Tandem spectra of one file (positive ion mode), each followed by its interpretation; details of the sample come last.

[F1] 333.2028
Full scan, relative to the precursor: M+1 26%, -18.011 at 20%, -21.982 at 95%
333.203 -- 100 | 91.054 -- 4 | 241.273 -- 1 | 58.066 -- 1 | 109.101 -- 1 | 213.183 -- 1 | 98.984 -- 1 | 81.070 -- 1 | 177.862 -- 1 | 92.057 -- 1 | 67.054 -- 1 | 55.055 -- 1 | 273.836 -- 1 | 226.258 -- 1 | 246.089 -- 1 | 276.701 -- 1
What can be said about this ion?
Best ion formula, uncertain: C18H30NaO4+. The call may need more than this one scan. RT = 793 s CE 30.
Peak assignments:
m/z 333.203 C18H30NaO4+ precursor
m/z 109.101 C8H13+
m/z 91.054 C7H7+
m/z 81.070 C6H9+
m/z 67.054 C5H7+
m/z 55.055 C4H7+

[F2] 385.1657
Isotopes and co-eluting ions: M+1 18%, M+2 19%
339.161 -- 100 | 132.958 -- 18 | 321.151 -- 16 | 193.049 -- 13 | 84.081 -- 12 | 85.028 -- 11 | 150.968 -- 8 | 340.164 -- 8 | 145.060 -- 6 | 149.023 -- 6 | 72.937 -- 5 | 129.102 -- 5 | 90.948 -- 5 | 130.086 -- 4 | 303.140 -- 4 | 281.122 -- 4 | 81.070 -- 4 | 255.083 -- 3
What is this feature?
Neutral losses: CH2O2 to 339.161, CH2O2 + H2O to 321.151. By mass alone: 145.060 C5H9N2O3+, 85.028 C4H5O2+, 84.081 C5H10N+. RT = 766 s CE 30.

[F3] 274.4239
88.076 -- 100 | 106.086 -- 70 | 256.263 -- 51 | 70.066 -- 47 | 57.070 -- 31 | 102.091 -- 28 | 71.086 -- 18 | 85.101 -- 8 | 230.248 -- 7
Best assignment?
By mass alone: 71.086 C5H11+, 70.066 C4H8N+, 57.070 C4H9+. Often a marker: 70.066 (proline immonium); isomers are possible. RT = 720 s CE 30.

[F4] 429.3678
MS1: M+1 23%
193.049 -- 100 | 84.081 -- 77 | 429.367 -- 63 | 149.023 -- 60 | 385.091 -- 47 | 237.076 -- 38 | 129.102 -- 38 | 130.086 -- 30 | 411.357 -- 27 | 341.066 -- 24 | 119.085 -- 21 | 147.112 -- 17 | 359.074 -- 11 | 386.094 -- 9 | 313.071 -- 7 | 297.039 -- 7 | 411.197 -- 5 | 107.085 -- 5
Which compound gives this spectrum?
Best ion formula, uncertain: C24H49N2O4+. RT = 731 s CE 30.

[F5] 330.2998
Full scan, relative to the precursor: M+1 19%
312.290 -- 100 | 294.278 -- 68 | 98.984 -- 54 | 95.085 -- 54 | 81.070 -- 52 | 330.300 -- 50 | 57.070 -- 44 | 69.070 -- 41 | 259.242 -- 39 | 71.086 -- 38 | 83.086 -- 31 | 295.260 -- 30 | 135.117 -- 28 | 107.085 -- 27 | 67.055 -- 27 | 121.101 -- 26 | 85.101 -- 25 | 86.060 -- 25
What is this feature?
Ion C19H40NO3+, likely [M+H]+ of C19H39NO3; structure open. RT = 725 s CE 30.
Peak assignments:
m/z 330.300 C19H40NO3+ precursor
m/z 312.290 C19H38NO2+ loss of H2O
m/z 294.278 C19H36NO+ loss of 2 H2O
m/z 259.242 C19H31+ loss of H9NO3
m/z 135.117 C10H15+ loss of C9H25NO3
m/z 121.101 C9H13+
m/z 107.085 C8H11+
m/z 95.085 C7H11+
m/z 86.060 C4H8NO+
m/z 85.101 C6H13+
m/z 83.086 C6H11+
m/z 81.070 C6H9+
m/z 71.086 C5H11+
m/z 69.070 C5H9+
m/z 67.055 C5H7+
m/z 57.070 C4H9+

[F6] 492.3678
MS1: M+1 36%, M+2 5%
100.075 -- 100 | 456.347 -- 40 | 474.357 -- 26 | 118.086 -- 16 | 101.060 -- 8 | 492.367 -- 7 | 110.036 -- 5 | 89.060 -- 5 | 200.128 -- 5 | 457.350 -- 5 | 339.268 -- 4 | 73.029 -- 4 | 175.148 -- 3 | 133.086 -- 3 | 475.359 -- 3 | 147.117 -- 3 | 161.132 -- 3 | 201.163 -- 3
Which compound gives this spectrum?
[M+H]+ of C29H49NO5; probably Val-DCA, CC(C)C(NC(=O)CCC(C)C1CCC2C3CCC4CC(O)CCC4(C)C3CC(O)C12C)C(=O)O or a near isomer. RT = 710 s CE 30.
Peak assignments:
m/z 492.367 C29H50NO5+ precursor
m/z 474.357 C29H48NO4+ loss of H2O
m/z 456.347 C29H46NO3+ loss of 2 H2O
m/z 200.128 C10H18NO3+
m/z 118.086 C5H12NO2+
m/z 101.060 C5H9O2+
m/z 100.075 C5H10NO+

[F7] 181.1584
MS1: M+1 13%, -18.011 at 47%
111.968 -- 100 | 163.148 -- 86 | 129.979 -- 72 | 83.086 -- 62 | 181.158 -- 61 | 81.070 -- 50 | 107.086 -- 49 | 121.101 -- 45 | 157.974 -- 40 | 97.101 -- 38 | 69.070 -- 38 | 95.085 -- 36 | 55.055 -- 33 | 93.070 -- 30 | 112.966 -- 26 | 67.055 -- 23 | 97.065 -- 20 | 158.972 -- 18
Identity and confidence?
Composition C12H21O+; not identified further. RT = 749 s CE 30.
Peak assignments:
m/z 181.158 C12H21O+ precursor
m/z 163.148 C12H19+ loss of H2O
m/z 121.101 C9H13+ loss of C3H8O
m/z 107.086 C8H11+ loss of C4H10O
m/z 97.101 C7H13+ loss of C5H8O
m/z 97.065 C6H9O+ loss of C6H12
m/z 95.085 C7H11+ loss of C5H10O
m/z 93.070 C7H9+ loss of C5H12O
m/z 83.086 C6H11+ loss of C6H10O
m/z 81.070 C6H9+ loss of C6H12O
m/z 69.070 C5H9+ loss of C7H12O
m/z 67.055 C5H7+ loss of C7H14O
m/z 55.055 C4H7+ loss of C8H14O

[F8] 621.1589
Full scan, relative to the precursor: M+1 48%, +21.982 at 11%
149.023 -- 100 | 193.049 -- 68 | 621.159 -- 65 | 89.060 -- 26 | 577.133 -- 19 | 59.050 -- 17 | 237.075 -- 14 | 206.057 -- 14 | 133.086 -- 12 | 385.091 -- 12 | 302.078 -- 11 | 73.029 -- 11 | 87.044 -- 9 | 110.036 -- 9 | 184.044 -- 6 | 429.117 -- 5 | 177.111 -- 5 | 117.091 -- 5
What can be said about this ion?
Tentatively O=C1OCCOCCOC(=O)c2ccc(cc2)C(=O)OCCOC(=O)c2ccc(cc2)C(=O)OCCOC(=O)c2ccc1cc2 (C32H28O13, [M+H]+). RT = 747 s CE 30.
Structure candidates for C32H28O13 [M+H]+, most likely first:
O=C1OCCOCCOC(=O)c2ccc(cc2)C(=O)OCCOC(=O)c2ccc(cc2)C(=O)OCCOC(=O)c2ccc1cc2: 0.51
other: 0.49
Peak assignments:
m/z 621.159 C32H29O13+ precursor
m/z 577.133 C30H25O12+ loss of C2H4O
m/z 429.117 C22H21O9+ loss of C10H8O4
m/z 385.091 C20H17O8+
m/z 302.078 C16H14O6+•
m/z 237.075 C12H13O5+
m/z 206.057 C11H10O4+•
m/z 193.049 C10H9O4+
m/z 177.111 C8H17O4+
m/z 149.023 C8H5O3+
m/z 117.091 C6H13O2+
m/z 89.060 C4H9O2+
m/z 87.044 C4H7O2+
m/z 73.029 C3H5O2+
m/z 59.050 C3H7O+

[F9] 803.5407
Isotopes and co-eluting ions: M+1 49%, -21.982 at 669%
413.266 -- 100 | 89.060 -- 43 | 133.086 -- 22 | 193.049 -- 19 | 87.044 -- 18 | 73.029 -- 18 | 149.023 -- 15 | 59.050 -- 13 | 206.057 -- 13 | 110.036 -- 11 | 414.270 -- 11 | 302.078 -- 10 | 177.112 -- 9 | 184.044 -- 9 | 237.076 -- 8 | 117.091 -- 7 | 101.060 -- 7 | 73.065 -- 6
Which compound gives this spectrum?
Best ion formula, uncertain: C48H76NaO8+. RT = 758 s CE 30.
Peak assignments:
m/z 413.266 C24H38NaO4+
m/z 237.076 C12H13O5+
m/z 206.057 C11H10O4+•
m/z 193.049 C10H9O4+
m/z 149.023 C8H5O3+
m/z 117.091 C6H13O2+
m/z 110.036 C6H6O2+•
m/z 101.060 C5H9O2+
m/z 87.044 C4H7O2+
m/z 73.065 C4H9O+
m/z 73.029 C3H5O2+
m/z 59.050 C3H7O+

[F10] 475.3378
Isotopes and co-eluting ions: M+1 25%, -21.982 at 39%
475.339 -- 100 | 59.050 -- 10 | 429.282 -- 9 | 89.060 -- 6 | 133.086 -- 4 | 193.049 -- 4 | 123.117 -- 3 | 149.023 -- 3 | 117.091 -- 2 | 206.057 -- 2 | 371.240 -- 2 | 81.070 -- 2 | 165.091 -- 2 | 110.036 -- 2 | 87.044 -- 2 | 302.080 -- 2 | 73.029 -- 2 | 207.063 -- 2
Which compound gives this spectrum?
Tentatively 5beta-cholestane-3alpha,7alpha,12alpha,24,26-pentol, CC(CO)C(O)CCC(C)C1CCC2C3C(O)CC4CC(O)CCC4(C)C3CC(O)C12C or a related isomer (C27H48O5, [M+Na]+). This ion alone may not settle the call. RT = 741 s CE 30.
Peak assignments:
m/z 475.339 C27H48NaO5+ precursor
m/z 165.091 C10H13O2+
m/z 149.023 C8H5O3+
m/z 123.117 C9H15+
m/z 117.091 C6H13O2+
m/z 110.036 C6H6O2+•
m/z 87.044 C4H7O2+
m/z 81.070 C6H9+
m/z 73.029 C3H5O2+
m/z 59.050 C3H7O+

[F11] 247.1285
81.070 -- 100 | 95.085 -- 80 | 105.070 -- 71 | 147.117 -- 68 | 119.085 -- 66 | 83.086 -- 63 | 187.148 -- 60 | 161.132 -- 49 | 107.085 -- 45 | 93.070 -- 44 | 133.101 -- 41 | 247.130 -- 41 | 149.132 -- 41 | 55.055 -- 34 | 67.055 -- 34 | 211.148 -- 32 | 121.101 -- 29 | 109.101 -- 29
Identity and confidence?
Best ion formula, uncertain: C10H19N2O5+. The call may need more than this one scan. RT = 783 s CE 30.
Structure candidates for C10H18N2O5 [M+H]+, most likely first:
gamma-glutamylvaline, CC(C)C(NC(=O)CCC(N)C(=O)O)C(=O)O: 0.37
2-amino-5-[[(1S)-1-carboxybutyl]amino]-5-oxopentanoic acid, CCCC(NC(=O)CCC(N)C(=O)O)C(=O)O: 0.04
other: 0.59
Peak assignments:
m/z 247.130 C10H19N2O5+ precursor
m/z 121.101 C9H13+ loss of CH6N2O5
m/z 119.085 C9H11+ loss of CH8N2O5
m/z 109.101 C8H13+ loss of C2H6N2O5
m/z 107.085 C8H11+ loss of C2H8N2O5
m/z 105.070 C8H9+ loss of C2H10N2O5
m/z 95.085 C7H11+ loss of C3H8N2O5
m/z 93.070 C7H9+ loss of C3H10N2O5
m/z 83.086 C6H11+ loss of C4H8N2O5
m/z 81.070 C6H9+ loss of C4H10N2O5
m/z 67.055 C5H7+ loss of C5H12N2O5
m/z 55.055 C4H7+ loss of C6H12N2O5

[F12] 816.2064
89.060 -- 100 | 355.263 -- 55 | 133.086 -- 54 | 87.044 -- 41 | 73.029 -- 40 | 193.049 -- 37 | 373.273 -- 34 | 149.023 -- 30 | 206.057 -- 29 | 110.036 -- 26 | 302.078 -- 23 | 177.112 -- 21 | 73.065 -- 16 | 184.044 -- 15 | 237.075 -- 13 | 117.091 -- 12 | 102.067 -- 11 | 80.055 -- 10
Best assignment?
By mass alone: 117.091 C6H13O2+, 89.060 C4H9O2+, 87.044 C4H7O2+, 73.065 C4H9O+, 73.029 C3H5O2+. Often a marker: 89.060 (polyethylene glycol unit); isomers are possible. The spectrum may be mixed. RT = 736 s CE 30.

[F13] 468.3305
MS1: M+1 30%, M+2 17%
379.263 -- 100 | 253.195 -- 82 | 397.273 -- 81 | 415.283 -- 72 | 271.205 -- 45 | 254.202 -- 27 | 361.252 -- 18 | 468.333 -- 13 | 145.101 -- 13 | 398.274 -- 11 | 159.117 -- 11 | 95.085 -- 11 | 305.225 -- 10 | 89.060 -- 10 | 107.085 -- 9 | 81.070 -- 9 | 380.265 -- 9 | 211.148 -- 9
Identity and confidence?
Ion C26H46NO6+, likely [M+NH4]+ of C26H42O6; structure open. Likely class: Steroids and steroid derivatives. RT = 725 s CE 30.
Peak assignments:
m/z 468.333 C26H46NO6+ precursor
m/z 415.283 C26H39O4+ loss of 2 H2O + NH3
m/z 397.273 C26H37O3+ loss of H9NO3
m/z 379.263 C26H35O2+ loss of H11NO4
m/z 305.225 C23H29+ loss of C3H17NO6
m/z 254.202 C19H26+•
m/z 253.195 C19H25+
m/z 211.148 C16H19+
m/z 159.117 C12H15+
m/z 145.101 C11H13+
m/z 107.085 C8H11+
m/z 95.085 C7H11+
m/z 81.070 C6H9+

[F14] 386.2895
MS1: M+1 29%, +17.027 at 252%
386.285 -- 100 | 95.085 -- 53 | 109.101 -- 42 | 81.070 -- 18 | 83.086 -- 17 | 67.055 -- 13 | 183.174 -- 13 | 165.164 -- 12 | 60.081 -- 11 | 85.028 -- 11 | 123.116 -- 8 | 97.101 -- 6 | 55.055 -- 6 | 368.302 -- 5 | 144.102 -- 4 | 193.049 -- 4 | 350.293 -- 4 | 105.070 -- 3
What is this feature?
Ranked ion formulas (unconfirmed): C21H40NO5+, score 0.89. Assuming C21H40NO5+: main product ions: 183.174 C12H23O+, 165.164 C12H21+, 144.102 C7H14NO2+, 123.116 C9H15+, 109.101 C8H13+, 105.070 C8H9+, 97.101 C7H13+, 95.085 C7H11+, 85.028 C4H5O2+, 83.086 C6H11+, 81.070 C6H9+, 67.055 C5H7+, 60.081 C3H10N+, 55.055 C4H7+. RT = 729 s CE 30.

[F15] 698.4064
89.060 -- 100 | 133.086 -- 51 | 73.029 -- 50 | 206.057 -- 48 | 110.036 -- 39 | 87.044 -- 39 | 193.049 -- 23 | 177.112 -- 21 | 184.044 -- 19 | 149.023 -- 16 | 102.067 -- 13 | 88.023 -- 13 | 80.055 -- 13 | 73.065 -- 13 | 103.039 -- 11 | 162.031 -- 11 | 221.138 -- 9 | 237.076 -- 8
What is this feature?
By mass alone: 103.039 C4H7O3+, 89.060 C4H9O2+, 87.044 C4H7O2+, 73.065 C4H9O+, 73.029 C3H5O2+. Often a marker: 89.060 (polyethylene glycol unit); isomers are possible. RT = 719 s CE 30.

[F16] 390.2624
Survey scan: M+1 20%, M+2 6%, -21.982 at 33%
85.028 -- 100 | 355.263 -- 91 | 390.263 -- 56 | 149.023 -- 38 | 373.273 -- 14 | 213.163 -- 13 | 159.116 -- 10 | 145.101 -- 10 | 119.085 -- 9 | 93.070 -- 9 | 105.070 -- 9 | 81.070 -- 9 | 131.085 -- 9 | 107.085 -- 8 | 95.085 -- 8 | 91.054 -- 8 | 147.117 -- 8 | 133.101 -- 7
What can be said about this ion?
Composition C23H36NO4+; not identified further. A better scan would help confirm this. RT = 736 s CE 30.
Peak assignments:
m/z 390.263 C23H36NO4+ precursor
m/z 213.163 C16H21+ loss of C7H15NO4
m/z 159.116 C12H15+
m/z 149.023 C8H5O3+
m/z 147.117 C11H15+
m/z 145.101 C11H13+
m/z 131.085 C10H11+
m/z 119.085 C9H11+
m/z 107.085 C8H11+
m/z 105.070 C8H9+
m/z 95.085 C7H11+
m/z 93.070 C7H9+
m/z 91.054 C7H7+
m/z 85.028 C4H5O2+
m/z 81.070 C6H9+

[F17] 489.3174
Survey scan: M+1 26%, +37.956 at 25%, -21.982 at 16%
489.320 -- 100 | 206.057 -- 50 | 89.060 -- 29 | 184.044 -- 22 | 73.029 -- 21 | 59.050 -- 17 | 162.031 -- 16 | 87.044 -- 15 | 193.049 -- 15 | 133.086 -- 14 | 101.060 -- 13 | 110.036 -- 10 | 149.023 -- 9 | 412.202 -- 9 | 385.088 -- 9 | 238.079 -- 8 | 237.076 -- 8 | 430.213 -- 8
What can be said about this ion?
Ion C27H46NaO6+, likely [M+Na]+ of C27H46O6; structure open. This ion alone may not settle the call. RT = 732 s CE 30.
Peak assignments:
m/z 489.320 C27H46NaO6+ precursor
m/z 237.076 C12H13O5+
m/z 206.057 C11H10O4+•
m/z 193.049 C10H9O4+
m/z 162.031 C9H6O3+•
m/z 149.023 C8H5O3+
m/z 110.036 C6H6O2+•
m/z 101.060 C5H9O2+
m/z 87.044 C4H7O2+
m/z 73.029 C3H5O2+
m/z 59.050 C3H7O+

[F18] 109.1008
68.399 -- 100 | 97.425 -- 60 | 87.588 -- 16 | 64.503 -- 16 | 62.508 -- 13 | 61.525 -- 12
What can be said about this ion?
Composition C8H13+; not identified further. Possibly formed in the source. Some main peaks are unassigned, so the spectrum may be mixed. The spectrum may be mixed. RT = 766 s CE 30.

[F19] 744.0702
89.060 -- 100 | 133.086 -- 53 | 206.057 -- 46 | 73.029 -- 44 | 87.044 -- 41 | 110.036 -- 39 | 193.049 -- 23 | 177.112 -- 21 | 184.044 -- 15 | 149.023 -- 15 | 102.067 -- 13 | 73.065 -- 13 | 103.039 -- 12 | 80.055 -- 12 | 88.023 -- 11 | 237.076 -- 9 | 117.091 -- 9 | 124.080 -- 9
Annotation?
By mass alone: 117.091 C6H13O2+, 103.039 C4H7O3+, 89.060 C4H9O2+, 87.044 C4H7O2+, 73.065 C4H9O+, 73.029 C3H5O2+. Often a marker: 89.060 (polyethylene glycol unit); isomers are possible. RT = 719 s CE 30.

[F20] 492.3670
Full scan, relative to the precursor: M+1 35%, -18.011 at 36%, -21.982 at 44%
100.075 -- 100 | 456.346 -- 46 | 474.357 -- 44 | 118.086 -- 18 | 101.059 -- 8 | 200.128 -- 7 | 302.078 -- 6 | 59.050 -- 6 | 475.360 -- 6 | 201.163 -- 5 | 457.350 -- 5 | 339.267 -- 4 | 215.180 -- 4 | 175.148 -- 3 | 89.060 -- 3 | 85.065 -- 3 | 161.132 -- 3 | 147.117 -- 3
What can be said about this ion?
[M+H]+ of C29H49NO5; probably Val-DCA, CC(C)C(NC(=O)CCC(C)C1CCC2C3CCC4CC(O)CCC4(C)C3CC(O)C12C)C(=O)O or a near isomer. Likely class: Steroids and steroid derivatives. RT = 747 s CE 30.
Peak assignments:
m/z 474.357 C29H48NO4+ loss of H2O
m/z 456.346 C29H46NO3+ loss of 2 H2O
m/z 201.163 C15H21+
m/z 200.128 C10H18NO3+
m/z 118.086 C5H12NO2+
m/z 101.059 C5H9O2+
m/z 100.075 C5H10NO+
m/z 59.050 C3H7O+

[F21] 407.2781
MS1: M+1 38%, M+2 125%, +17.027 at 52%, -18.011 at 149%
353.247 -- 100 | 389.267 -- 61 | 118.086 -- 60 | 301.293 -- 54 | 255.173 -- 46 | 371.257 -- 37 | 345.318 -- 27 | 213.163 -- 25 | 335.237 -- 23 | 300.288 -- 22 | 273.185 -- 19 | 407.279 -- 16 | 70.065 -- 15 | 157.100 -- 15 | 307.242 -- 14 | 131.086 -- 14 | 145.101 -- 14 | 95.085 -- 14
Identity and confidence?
Neutral losses: H2O to 389.267, 2 H2O to 371.257, 3 H2O to 353.247. By mass alone: 157.100 C12H13+, 145.101 C11H13+, 131.086 C10H11+, 118.086 C5H12NO2+, 95.085 C7H11+, 70.065 C4H8N+. Often a marker: 70.065 (proline immonium); isomers are possible. RT = 723 s CE 30.

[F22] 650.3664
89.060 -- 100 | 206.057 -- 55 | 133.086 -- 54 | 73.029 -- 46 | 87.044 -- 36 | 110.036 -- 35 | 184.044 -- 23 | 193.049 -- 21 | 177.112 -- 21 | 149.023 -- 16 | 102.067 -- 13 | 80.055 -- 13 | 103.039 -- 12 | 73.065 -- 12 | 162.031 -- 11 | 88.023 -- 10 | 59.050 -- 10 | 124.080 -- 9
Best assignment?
By mass alone: 103.039 C4H7O3+, 89.060 C4H9O2+, 87.044 C4H7O2+, 73.065 C4H9O+, 73.029 C3H5O2+, 59.050 C3H7O+. Often a marker: 89.060 (polyethylene glycol unit); isomers are possible. Ranked ion formulas (unconfirmed): C38H52NO8+, score 0.16; C31H57NO11P+, score 0.12. The spectrum may be mixed. RT = 720 s CE 30.

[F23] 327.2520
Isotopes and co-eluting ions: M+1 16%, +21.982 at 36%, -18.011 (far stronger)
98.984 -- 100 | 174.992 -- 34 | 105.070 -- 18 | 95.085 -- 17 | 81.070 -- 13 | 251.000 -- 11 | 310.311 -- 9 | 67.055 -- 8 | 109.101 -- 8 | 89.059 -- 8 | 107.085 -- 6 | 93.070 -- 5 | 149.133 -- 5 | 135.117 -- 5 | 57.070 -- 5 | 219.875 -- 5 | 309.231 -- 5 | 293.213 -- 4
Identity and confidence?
Composition C19H35O4+; not identified further. Some main peaks are unassigned, so the spectrum may be mixed. RT = 790 s CE 30.

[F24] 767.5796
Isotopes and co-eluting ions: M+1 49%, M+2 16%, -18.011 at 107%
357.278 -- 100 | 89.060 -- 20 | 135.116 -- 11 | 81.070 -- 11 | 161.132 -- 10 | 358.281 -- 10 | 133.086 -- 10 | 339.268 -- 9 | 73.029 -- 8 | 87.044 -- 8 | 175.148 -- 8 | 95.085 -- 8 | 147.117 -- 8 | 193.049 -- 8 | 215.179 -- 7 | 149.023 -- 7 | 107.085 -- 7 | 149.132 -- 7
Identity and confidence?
Tentatively CC(CCC(=O)OC1CCC2(C)C(CCC3C2CC(O)C2(C)C(C(C)CCC(=O)O)CCC32)C1)C1CCC2C3CCC4CC(O)CCC4(C)C3CC(O)C12C or a related isomer (C48H78O7, [M+H]+). RT = 740 s CE 30.
Peak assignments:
m/z 357.278 C24H37O2+
m/z 339.268 C24H35O+
m/z 215.179 C16H23+
m/z 193.049 C10H9O4+
m/z 175.148 C13H19+
m/z 161.132 C12H17+
m/z 149.132 C11H17+
m/z 149.023 C8H5O3+
m/z 147.117 C11H15+
m/z 135.116 C10H15+
m/z 107.085 C8H11+
m/z 95.085 C7H11+
m/z 87.044 C4H7O2+
m/z 81.070 C6H9+
m/z 73.029 C3H5O2+

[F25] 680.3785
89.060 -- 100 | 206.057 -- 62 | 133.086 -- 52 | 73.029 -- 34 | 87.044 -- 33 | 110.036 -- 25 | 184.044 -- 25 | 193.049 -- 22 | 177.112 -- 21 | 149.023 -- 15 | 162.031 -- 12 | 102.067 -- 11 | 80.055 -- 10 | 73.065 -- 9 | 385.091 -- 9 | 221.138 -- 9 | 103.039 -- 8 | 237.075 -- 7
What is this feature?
Ranked ion formulas (unconfirmed): C39H54NO9+, score 0.50. If right, neutral C39H53NO9, [M+H]+. Assuming C39H54NO9+: assigned ions: 385.091 C20H17O8+, 237.075 C12H13O5+, 193.049 C10H9O4+, 184.044 C4H10NO7+, 149.023 C8H5O3+, 103.039 C4H7O3+, 87.044 C4H7O2+, 73.065 C4H9O+, 73.029 C3H5O2+. The spectrum may be mixed. RT = 718 s CE 30.

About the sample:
Instrument: Thermo Scientific Q Exactive Plus
